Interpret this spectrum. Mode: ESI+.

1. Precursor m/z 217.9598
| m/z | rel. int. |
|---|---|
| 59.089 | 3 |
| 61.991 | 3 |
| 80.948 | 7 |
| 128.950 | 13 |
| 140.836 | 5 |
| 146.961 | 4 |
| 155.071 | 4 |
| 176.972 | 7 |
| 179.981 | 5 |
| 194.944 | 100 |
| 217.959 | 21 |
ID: Likely inorganic or metal-containing ion. It comes off at 10 s.

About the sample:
Sample origin: Homo sapiens
Mass spectrometer: Q Exactive
Run details: material: stool; treatment: stored dry (no buffer); method: C18 RP UHPLC positive, Q Exactive
Study: Neurogerm Core buffer-stored samples.
Repository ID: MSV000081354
